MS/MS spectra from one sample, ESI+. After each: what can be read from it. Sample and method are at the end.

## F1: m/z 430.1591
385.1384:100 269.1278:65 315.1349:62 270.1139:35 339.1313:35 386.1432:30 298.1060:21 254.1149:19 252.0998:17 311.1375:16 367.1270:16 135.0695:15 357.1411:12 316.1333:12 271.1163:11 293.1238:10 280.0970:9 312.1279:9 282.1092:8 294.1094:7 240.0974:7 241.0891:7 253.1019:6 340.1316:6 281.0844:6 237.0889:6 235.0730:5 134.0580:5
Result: Ion C21H24N3O7+, likely [M+H]+ of C21H23N3O7; structure open. Likely class: Carboxylic acids and derivatives. Confidence 0.86. RT = 91 s.
Fragment ions: 385.1384 C20H21N2O6+ loss of CH3NO | 339.1313 C16H21NO7+• | 315.1349 C17H19N2O4+ loss of C4H5NO3 | 311.1375 C15H21NO6+• | 298.1060 C14H18O7+• | 294.1094 C13H16N3O5+ loss of C8H8O2 | 282.1092 C12H16N3O5+ loss of C9H8O2 | 280.0970 C17H14NO3+ loss of C4H10N2O4 | 269.1278 C16H17N2O2+ loss of C5H7NO5 | 254.1149 C13H18O5+• | 252.0998 C13H16O5+• | 240.0974 C10H14N3O4+ loss of C11H10O3
Structure candidates for C21H23N3O7 [M+H]+, most likely first: 48% NC1Cc2ccc(O)c(c2)Oc2ccc(cc2)CC(C(=O)O)NC(=O)C(CO)NC1=O | 9% NC1Cc2cc(ccc2O)-c2ccc(O)c(c2)CC(C(=O)O)NC(=O)C(CO)NC1=O | 43% other

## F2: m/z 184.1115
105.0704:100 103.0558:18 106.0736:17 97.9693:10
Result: Low-mass fragments fit 105.0704 C8H9+. Ranked ion formulas (unconfirmed): C13H14N+, score 0.48. RT = 94 s

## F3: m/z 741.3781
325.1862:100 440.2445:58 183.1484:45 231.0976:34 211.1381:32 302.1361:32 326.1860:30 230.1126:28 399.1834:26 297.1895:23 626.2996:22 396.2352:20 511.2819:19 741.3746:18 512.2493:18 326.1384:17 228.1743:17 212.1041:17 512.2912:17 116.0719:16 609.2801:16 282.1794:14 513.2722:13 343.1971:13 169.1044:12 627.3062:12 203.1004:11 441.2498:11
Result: Ion formula probably C32H53N8O12+. This scan alone may not settle the call. Confidence 0.69. RT = 163 s.
Fragment ions: 741.3746 C32H53N8O12+ (precursor) | 513.2722 C27H37N4O6+ | 512.2493 C25H38NO10+ | 440.2445 C26H34NO5+ | 326.1860 C19H24N3O2+ | 326.1384 C19H20NO4+ | 231.0976 C9H15N2O5+ | 230.1126 C7H14N6O3+• | 228.1743 C16H22N+ | 183.1484 C10H19N2O+

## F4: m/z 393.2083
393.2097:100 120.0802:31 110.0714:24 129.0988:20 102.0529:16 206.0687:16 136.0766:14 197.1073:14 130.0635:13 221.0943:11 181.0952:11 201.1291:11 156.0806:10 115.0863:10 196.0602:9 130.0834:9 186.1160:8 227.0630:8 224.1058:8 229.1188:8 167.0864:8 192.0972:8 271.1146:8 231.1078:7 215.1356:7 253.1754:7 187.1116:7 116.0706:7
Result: Low-mass fragments fit 156.0806 C11H10N+, 116.0706 C5H10NO2+, 115.0863 C5H11N2O+, 110.0714 C5H8N3+. Possible markers: 110.0714 (histidine immonium). RT = 164 s

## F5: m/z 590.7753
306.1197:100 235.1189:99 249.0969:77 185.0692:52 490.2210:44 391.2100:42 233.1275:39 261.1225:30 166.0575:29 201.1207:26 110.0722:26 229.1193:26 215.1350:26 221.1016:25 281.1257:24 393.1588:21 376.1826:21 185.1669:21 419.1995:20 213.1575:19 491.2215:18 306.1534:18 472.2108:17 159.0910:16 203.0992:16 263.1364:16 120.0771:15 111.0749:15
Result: No annotation. RT = 189 s

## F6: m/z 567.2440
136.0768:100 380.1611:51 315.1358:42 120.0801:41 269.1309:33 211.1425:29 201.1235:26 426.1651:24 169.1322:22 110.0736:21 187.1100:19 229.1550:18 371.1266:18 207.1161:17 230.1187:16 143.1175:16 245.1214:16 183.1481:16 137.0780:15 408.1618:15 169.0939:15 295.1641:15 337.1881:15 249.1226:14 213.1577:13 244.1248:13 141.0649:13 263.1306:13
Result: Ion C29H35N4O8+, likely [M+H]+ of C29H34N4O8; structure open. This scan alone may not settle the call. Confidence 0.85. RT = 191 s.
Fragment ions: 426.1651 C22H24N3O6+ loss of C7H11NO2 | 380.1611 C21H22N3O4+ loss of C8H13NO4 | 337.1881 C16H25N4O4+ | 315.1358 C20H17N3O+• | 263.1306 C18H17NO+• | 249.1226 C13H17N2O3+ | 244.1248 C19H16+• | 230.1187 C14H16NO2+ | 229.1550 C11H21N2O3+ | 207.1161 C16H15+ | 201.1235 C9H17N2O3+ | 187.1100 C11H13N3+• | 143.1175 C7H15N2O+ | 120.0801 C8H10N+

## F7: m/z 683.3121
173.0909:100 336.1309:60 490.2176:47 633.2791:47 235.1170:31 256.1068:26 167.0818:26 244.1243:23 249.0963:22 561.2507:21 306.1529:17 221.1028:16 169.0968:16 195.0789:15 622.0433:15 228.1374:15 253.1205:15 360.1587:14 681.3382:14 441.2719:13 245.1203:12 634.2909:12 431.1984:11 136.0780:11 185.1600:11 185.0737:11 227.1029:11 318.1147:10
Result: Low-mass fragments fit 167.0818 C8H11N2O2+. RT = 193 s

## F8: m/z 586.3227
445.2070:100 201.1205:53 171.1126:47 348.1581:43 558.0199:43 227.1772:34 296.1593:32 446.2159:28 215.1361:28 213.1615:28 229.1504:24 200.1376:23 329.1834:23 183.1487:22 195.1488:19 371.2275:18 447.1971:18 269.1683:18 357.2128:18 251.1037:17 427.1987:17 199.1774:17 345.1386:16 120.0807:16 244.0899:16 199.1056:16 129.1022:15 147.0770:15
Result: Low-mass fragments fit 147.0770 C5H11N2O3+, 129.1022 C6H13N2O+, 120.0807 C8H10N+. Possible markers: 120.0807 (phenylalanine immonium). RT = 194 s

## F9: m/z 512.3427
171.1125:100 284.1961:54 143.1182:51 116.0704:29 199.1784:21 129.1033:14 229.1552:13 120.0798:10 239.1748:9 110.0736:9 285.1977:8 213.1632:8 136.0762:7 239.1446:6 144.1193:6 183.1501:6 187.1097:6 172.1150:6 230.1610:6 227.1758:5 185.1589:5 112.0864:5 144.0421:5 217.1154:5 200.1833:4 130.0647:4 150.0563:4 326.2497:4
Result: Ion C25H46N5O6+, likely [M+H]+ of C25H45N5O6; structure open. Confidence 0.85. RT = 206 s.
Fragment ions: 284.1961 C14H26N3O3+ | 239.1748 C13H23N2O2+ | 229.1552 C11H21N2O3+ | 227.1758 C12H23N2O2+ | 213.1632 C16H21+ | 183.1501 C10H19N2O+ | 171.1125 C8H15N2O2+ | 143.1182 C7H15N2O+ | 136.0762 C8H10NO+ | 130.0647 C9H8N+ | 129.1033 C6H13N2O+ | 116.0704 C5H10NO2+ | 112.0864 C5H10N3+

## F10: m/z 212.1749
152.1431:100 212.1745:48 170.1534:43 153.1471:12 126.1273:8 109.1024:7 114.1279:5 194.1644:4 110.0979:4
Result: Ion C11H22N3O+, likely [M+H]+ of C11H21N3O; structure open. Confidence 0.75. RT = 209 s.
Fragment ions: 212.1745 C11H22N3O+ (precursor) | 194.1644 C11H20N3+ loss of H2O | 170.1534 C10H20NO+ loss of CH2N2 | 152.1431 C10H18N+ loss of CH4N2O | 126.1273 C8H16N+ loss of C3H6N2O | 114.1279 C7H16N+ loss of C4H6N2O
Structure candidates for C11H21N3O [M+H]+, most likely first: 41% 6-epi-monanchorin, CCCCCC1OC2CCC1NC(=N)N2 | 13% 5-pentyl-9-oxa-2,4-diazabicyclo[4.2.1]non-2-en-3-amine, CCCCCC1N=C(N)NC2CCC1O2 | 46% other

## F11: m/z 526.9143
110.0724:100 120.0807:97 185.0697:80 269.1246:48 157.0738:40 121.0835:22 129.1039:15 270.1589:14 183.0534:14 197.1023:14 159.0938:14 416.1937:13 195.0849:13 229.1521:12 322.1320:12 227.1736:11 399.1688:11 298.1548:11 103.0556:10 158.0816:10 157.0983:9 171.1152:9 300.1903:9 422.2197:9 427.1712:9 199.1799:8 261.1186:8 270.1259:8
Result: Low-mass fragments fit 158.0816 C7H12NO3+, 120.0807 C8H10N+. Possible markers: 120.0807 (phenylalanine immonium). RT = 209 s

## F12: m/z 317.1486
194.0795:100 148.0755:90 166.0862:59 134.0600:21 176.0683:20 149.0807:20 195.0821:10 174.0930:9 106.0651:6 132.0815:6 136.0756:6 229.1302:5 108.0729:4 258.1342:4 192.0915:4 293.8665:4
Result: Low-mass fragments fit 136.0756 C8H10NO+, 132.0815 C9H10N+, 106.0651 C7H8N+. RT = 218 s

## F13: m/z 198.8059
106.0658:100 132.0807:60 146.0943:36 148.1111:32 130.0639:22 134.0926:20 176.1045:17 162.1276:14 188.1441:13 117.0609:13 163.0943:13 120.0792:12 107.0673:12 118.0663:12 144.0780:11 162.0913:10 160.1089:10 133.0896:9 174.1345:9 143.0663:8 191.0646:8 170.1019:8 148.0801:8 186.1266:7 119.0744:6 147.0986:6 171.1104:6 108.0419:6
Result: Unknown. RT = 220 s

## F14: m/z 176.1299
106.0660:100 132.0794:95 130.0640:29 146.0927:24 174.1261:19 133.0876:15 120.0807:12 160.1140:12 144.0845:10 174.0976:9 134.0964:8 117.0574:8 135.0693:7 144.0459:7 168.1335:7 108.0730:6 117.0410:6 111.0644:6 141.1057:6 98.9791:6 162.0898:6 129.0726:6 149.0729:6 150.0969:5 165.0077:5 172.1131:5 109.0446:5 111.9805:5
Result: Low-mass fragments fit 134.0964 C9H12N+, 120.0807 C8H10N+. RT = 227 s

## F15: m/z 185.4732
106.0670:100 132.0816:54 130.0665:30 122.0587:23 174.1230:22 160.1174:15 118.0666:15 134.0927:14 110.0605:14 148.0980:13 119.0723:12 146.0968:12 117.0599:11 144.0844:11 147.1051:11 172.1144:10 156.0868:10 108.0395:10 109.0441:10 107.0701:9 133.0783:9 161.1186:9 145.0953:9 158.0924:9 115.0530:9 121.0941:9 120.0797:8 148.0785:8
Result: No confident match or formula. RT = 230 s

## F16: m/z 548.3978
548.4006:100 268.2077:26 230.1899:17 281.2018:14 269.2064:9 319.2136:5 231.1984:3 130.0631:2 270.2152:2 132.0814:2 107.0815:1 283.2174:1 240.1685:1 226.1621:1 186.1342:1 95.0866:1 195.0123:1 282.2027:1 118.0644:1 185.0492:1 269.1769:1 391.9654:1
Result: Low-mass fragments fit 132.0814 C9H10N+, 107.0815 C3H11N2O2+. RT = 265 s

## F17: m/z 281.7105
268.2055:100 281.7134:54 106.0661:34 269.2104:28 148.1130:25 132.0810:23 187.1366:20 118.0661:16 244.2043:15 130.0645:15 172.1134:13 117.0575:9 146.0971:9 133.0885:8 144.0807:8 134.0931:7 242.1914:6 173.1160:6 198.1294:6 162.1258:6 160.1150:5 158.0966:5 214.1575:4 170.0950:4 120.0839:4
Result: No confident match or formula. RT = 274 s

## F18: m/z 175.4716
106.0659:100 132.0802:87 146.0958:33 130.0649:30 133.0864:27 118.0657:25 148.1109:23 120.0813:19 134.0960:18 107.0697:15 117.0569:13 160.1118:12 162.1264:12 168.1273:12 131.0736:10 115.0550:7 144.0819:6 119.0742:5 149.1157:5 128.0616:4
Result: Not annotated. RT = 286 s

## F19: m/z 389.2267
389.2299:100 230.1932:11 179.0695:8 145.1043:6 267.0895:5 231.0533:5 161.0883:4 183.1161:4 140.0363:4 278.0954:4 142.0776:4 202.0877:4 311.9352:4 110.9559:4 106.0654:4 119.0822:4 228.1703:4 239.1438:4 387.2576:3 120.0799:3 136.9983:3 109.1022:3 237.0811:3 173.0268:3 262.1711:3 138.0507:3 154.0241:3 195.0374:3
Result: Low-mass fragments fit 119.0822 C4H11N2O2+, 106.0654 C7H8N+. RT = 297 s

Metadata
Source given for the study: Coral
MS platform: Q Exactive
Study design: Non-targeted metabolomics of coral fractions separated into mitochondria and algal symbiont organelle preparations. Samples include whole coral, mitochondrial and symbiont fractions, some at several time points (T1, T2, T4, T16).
Title: Coral Organelles
Tags: Coral, non-targted metabolomics
